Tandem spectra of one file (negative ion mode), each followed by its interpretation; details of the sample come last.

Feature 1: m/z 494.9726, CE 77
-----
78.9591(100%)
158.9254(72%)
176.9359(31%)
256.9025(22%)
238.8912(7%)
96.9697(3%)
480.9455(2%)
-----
Reads as inorganic or metal-containing ion. RT = 8.5 min

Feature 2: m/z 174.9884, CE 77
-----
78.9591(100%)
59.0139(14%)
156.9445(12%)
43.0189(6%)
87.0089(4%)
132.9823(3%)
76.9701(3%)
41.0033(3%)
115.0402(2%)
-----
Formula: undetermined. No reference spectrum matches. The spectrum may be mixed. RT = 8.2 min

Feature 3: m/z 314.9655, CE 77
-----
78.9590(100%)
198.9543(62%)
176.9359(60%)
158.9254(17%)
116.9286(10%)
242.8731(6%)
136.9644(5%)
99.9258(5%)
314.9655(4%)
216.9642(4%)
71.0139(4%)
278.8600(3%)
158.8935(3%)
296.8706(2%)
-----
Reads as inorganic or metal-containing ion. RT = 8.5 min

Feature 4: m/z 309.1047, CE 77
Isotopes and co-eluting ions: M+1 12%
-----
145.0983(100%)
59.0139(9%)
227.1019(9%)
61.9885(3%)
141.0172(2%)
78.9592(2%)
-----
By mass alone: 59.0139 C2H3O2-. Candidate ion formulas, none certain: C9H17N4O8- (66% of fragment height). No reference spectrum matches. RT = 8.8 min

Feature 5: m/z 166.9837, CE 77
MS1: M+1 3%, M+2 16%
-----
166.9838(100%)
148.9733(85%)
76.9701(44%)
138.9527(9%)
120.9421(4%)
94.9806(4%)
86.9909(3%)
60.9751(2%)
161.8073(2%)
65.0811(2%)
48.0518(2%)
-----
Reads as inorganic or metal-containing ion. RT = 9.6 min

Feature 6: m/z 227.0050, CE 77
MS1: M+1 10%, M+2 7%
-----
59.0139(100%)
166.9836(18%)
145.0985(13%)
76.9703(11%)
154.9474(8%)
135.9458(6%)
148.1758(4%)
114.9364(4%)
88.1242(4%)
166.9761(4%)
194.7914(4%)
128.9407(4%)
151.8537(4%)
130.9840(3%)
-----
Neutral losses: C2H4O2 to 166.9836. Candidate ion formulas, none certain: C6H11O5S2- (38% of fragment height). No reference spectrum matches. RT = 9.8 min

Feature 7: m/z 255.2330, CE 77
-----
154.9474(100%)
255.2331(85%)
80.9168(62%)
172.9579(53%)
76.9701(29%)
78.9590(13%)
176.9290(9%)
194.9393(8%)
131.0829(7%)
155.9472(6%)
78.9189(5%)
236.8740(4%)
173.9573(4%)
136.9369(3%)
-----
Ion formula C16H31O2-; adduct and structure open. Some main peaks are unassigned, so the spectrum may be mixed. The spectrum may be mixed. RT = 9.5 min

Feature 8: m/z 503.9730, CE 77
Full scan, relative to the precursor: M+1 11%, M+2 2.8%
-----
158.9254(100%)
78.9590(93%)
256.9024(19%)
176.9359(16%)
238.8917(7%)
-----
Ion C10H13N5O13P3-, likely [M-H]- of C10H14N5O13P3; structure open. Some main peaks are unassigned, so the spectrum may be mixed. RT = 8.4 min

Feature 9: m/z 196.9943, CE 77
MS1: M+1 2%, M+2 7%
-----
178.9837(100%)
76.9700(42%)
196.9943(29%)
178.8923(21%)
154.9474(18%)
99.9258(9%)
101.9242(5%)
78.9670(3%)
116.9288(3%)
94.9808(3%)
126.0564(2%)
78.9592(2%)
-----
Reads as inorganic or metal-containing ion. RT = 9.1 min

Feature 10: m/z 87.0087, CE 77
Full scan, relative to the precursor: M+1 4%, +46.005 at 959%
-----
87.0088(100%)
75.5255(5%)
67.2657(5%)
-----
Ion formula C3H3O3-; adduct and structure open. This scan alone may not settle the call. RT = 9.1 min

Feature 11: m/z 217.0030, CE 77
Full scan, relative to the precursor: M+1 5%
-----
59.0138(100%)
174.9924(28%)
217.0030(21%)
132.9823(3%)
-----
Neutral losses: C2H2O to 174.9924. By mass alone: 59.0138 C2H3O2-. Candidate ion formulas, none certain: C4H11O6P2- (59% of fragment height). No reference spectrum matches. RT = 9.7 min

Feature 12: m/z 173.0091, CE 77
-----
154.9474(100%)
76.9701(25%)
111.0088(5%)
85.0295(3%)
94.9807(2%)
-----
Ion formula C6H5O6-; adduct and structure open. This scan alone may not settle the call. Some main peaks are unassigned, so the spectrum may be mixed. The spectrum may be mixed. RT = 8.6 min

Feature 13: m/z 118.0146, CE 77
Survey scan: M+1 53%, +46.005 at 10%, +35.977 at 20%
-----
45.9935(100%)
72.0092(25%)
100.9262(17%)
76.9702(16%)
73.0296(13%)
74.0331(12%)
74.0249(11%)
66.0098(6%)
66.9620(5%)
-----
Neutral losses: CO2 to 74.0249, CH2O2 to 72.0092. By mass alone: 74.0249 C2H4NO2-, 72.0092 C2H2NO2-. Formula: undetermined. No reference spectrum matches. RT = 8.2 min

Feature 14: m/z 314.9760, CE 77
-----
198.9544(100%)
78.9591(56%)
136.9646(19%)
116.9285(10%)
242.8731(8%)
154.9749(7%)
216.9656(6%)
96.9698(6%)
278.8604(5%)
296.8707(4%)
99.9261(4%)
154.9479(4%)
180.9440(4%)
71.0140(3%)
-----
Reads as inorganic or metal-containing ion. The spectrum may be mixed. RT = 8.3 min

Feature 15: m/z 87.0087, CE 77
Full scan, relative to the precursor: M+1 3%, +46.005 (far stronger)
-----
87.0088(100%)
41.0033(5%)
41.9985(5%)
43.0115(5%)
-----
Ion formula C3H3O3-; adduct and structure open. RT = 8.4 min

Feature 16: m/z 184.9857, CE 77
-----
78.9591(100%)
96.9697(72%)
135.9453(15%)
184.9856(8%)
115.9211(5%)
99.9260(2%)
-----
Reads as inorganic or metal-containing ion. RT = 8.3 min

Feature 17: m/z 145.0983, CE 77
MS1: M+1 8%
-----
145.0984(100%) [C6H13N2O2- (precursor)]
101.0609(2%) [C5H9O2-]
83.0502(1%) [C5H7O-]
100.9260(1%)
84.0455(1%) [C4H6NO-]
-----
Ion C6H13N2O2-, likely [M-H]- of C6H14N2O2; structure open. RT = 8.9 min

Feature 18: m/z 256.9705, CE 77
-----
78.9591(100%) [O3P-]
158.9254(42%)
136.9646(20%) [C2H2O5P-]
96.9696(13%) [H2O4P-]
154.9752(12%) [C2H4O6P-]
176.9362(9%)
174.9472(4%)
198.8928(3%)
67.0222(2%)
59.0140(2%)
-----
Tentative composition C5H6O10P-. The spectrum may be mixed. RT = 8.4 min

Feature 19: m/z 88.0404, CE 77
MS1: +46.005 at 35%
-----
88.0404(100%) [C3H6NO2- (precursor)]
43.0189(24%) [C2H3O-]
60.9931(5%)
41.0033(4%) [C2HO-]
71.0138(3%) [C3H3O2-]
59.0138(2%) [C2H3O2-]
45.9055(2%)
41.9985(2%) [CNO-]
-----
[M-H]- of C3H7NO2; best candidate, uncertain: Lactamide, CC(O)C(N)=O. RT = 8.6 min.
Candidates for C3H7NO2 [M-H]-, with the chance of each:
  Lactamide, CC(O)C(N)=O 0.65
  Alanine, CC(N)C(=O)O 0.04
  other 0.31

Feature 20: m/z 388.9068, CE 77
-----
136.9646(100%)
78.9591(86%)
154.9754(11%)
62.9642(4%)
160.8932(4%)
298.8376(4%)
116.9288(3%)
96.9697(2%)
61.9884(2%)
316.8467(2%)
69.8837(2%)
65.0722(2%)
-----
Reads as inorganic or metal-containing ion. RT = 8.5 min

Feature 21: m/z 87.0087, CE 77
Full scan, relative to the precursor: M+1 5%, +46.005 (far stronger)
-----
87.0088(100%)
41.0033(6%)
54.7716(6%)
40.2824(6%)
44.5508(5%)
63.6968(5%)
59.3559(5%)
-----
Ion formula C3H3O3-; adduct and structure open. This scan alone may not settle the call. RT = 8.2 min

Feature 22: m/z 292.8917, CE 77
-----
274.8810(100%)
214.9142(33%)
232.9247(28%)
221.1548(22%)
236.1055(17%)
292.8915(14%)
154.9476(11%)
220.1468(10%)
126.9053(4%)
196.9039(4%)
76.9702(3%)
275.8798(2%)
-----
Reads as inorganic or metal-containing ion. The spectrum may be mixed. RT = 9.5 min

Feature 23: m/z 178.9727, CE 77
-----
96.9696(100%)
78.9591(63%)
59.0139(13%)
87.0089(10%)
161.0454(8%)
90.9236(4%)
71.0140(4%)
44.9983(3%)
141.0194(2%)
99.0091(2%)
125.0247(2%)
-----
Probably not a sample metabolite as such: salt cluster ion, C2H5O6PNa-. The spectrum may be mixed. RT = 8.2 min

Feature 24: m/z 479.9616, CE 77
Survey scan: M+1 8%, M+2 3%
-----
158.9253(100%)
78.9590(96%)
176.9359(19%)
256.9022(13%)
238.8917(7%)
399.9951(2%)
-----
Ion C9H13N3O14P3-, likely [M-H]- of C9H14N3O14P3; structure open. Some main peaks are unassigned, so the spectrum may be mixed. RT = 8.5 min

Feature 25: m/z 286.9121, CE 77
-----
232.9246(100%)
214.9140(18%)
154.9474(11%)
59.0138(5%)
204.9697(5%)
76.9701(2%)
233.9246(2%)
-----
Reads as inorganic or metal-containing ion. This scan alone may not settle the call. RT = 9.6 min

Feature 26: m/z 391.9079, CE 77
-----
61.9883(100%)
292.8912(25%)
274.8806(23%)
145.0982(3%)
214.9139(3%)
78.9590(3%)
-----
Reads as inorganic or metal-containing ion. RT = 9.0 min

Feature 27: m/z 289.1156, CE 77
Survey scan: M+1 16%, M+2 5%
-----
78.9591(100%)
198.9543(65%)
132.0304(59%) [C4H6NO4- (*NC(CC(=O)O)C(=O)O)]
131.0827(54%) [C5H11N2O2- (*NCCCC(N)C(=O)O)]
96.9697(50%)
173.1047(22%) [C6H13N4O2- (*NC(=N)NCCCC(N)C(=O)O)]
115.0040(21%) [C4H3O4- (*C(CC(=O)O)C(=O)O)]
227.1153(17%) [C9H15N4O3-]
211.0729(17%) [C9H11N2O4-]
271.1053(17%) [C10H15N4O5-]
192.9621(16%)
156.0777(14%) [C6H10N3O2- (*C(=N)NCCCC(N)C(=O)O)]
88.0406(12%) [C3H6NO2-]
210.0889(11%) [C9H12N3O3-]
-----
Likely Argininosuccinic acid, N=C(NCCCC(N)C(=O)O)NC(CC(=O)O)C(=O)O (C10H18N4O6, [M-H]-). RT = 8.2 min.
Candidates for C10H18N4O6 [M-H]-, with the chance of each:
  Argininosuccinic acid, N=C(NCCCC(N)C(=O)O)NC(CC(=O)O)C(=O)O 0.78
  NC(N)=NCCCC(NC(CC(=O)O)C(=O)O)C(=O)O 0.03
  other 0.19

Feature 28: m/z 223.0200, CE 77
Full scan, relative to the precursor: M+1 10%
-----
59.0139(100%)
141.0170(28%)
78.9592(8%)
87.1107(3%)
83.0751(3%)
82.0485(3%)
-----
Probably not a sample metabolite as such: salt cluster ion, C6H9O6Na2-. RT = 8.7 min

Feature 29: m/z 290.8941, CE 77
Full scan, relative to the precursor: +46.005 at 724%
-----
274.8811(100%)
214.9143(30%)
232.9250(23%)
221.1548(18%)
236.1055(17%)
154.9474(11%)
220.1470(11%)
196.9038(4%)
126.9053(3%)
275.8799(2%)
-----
Reads as inorganic or metal-containing ion. RT = 9.6 min

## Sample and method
Organism: Mus musculus
Instrument: Thermo orbitrap exploris 240
Treatment: unlabeled BCAA
Genotype: control (empty vector)
Material: differentiated brown adipocytes
Run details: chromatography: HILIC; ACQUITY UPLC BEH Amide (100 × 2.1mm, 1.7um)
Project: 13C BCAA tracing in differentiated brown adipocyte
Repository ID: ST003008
